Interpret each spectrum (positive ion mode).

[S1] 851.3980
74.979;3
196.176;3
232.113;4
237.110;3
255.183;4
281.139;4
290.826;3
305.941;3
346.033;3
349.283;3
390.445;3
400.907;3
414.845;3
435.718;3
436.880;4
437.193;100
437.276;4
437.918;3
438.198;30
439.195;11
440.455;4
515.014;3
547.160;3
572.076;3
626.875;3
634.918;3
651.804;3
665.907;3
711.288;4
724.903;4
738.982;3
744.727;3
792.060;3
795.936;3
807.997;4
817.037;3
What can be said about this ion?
Tentative composition C48H60NaO12+. A better scan would help confirm this. Estimated probability 0.77. Retention 367 s.
Peaks:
437.193: C24H30NaO6+

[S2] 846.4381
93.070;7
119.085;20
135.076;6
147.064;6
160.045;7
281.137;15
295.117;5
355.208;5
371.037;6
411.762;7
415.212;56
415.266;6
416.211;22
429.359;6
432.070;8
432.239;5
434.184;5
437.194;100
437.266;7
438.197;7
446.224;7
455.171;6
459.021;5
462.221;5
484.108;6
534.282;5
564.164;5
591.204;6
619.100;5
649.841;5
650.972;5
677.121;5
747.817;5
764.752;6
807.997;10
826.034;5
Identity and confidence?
Tentative composition C48H64NO12+. This ion alone may not settle the call. Estimated probability 0.73. Retention 370 s.
Peaks:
93.070: C7H9+
119.085: C9H11+
281.137: C15H21O5+
295.117: C15H19O6+
355.208: C26H27O+
415.212: C24H31O6+
416.211: C16H34NO11+
429.359: C25H49O5+
432.070: C23H14NO8+
432.239: C24H34NO6+
437.194: C26H29O6+
446.224: C17H36NO12+
455.171: C25H27O8+
462.221: C35H28N+

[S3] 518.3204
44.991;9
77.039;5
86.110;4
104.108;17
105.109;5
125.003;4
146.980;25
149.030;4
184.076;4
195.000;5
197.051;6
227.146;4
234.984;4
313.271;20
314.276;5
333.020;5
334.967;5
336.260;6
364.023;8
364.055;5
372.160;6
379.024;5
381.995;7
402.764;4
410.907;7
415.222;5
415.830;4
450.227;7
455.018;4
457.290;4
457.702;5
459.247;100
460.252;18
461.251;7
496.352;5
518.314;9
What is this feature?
Tentatively the lipid LPC 16:0 (C24H50NO7P, [M+Na]+). A better scan would help confirm this. Estimated probability 0.58. Retention 407 s.
Peaks:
77.039: C6H5+
415.222: C19H37NaO6P+ loss of C5H13NO
459.247: C21H41NaO7P+ loss of C3H9N

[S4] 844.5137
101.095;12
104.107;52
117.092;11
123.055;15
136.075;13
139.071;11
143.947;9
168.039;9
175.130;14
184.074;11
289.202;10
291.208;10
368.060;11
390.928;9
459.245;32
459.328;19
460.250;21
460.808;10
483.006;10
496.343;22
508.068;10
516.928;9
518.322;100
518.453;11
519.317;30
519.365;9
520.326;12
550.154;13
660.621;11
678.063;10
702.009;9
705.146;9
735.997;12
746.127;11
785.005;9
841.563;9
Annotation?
Fragments with one fitting formula: 117.092 C6H13O2+, 104.107 C5H14NO+. Possible markers: 104.107 (choline). Retention 407 s.

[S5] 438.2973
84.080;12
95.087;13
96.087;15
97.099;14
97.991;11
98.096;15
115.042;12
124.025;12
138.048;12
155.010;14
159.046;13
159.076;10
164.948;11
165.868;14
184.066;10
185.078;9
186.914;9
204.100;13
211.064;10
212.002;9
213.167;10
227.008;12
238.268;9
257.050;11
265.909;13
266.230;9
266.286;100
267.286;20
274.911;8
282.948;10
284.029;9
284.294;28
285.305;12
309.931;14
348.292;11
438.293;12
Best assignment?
Tentative composition C21H45NO6P+. Retention 417 s.

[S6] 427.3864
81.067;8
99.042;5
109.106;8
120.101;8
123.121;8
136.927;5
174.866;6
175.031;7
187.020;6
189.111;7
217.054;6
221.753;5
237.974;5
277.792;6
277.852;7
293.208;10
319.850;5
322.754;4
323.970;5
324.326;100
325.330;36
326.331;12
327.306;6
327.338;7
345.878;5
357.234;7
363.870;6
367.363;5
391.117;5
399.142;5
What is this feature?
Tentative composition C25H51N2O3+. Estimated probability 0.57. Retention 445 s.
Peaks:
324.326: C21H42NO+ loss of C4H9NO2
327.306: C24H39+ loss of CH12N2O3
327.338: C20H43N2O+ loss of C5H8O2
Ranked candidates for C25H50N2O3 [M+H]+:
carboxymethyl-dimethyl-[3-(octadecanoylamino)propyl]azanium, CCCCCCCCCCCCCCCCCC(=O)NCCC[N+](C)(C)CC(=O)[O-]: 0.32
not listed: 0.68

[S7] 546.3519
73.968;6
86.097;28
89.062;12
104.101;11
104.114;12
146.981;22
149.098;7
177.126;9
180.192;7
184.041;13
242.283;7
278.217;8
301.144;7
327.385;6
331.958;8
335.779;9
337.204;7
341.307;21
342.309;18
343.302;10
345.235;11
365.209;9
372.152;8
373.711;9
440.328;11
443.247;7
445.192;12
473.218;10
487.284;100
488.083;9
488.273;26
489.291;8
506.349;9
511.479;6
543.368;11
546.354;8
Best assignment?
Tentative composition C26H54NNaO7P+. Retention 448 s.

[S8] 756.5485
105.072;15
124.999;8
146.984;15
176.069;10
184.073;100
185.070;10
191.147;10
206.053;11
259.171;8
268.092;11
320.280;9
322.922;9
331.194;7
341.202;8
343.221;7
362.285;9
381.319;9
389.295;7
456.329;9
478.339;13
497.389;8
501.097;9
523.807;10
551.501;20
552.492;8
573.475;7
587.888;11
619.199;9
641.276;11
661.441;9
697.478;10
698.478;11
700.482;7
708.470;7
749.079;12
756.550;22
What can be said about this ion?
Tentatively the lipid PC 34:3 (C42H78NO8P, [M+H]+). A better scan would help confirm this. Estimated probability 0.69. Retention 468 s.
Peaks:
124.999: C2H6O4P+
146.984: C4H4O4P+
184.073: C5H15NO4P+
259.171: C17H23O2+
320.280: C17H38NO4+
362.285: C26H36N+
551.501: C35H67O4+
697.478: C39H70O8P+ loss of C3H9N
698.478: C38H69NO8P+ loss of C4H10
756.550: C42H79NO8P+ precursor

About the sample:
Species: Mus musculus
Mass spectrometer: maXis
Sample: health: healthy; genotype: germ free; extract: ethanol-water (9:1); sex: female; method: extraction ethanol-water (9:1); C18 positive ESI
Dataset: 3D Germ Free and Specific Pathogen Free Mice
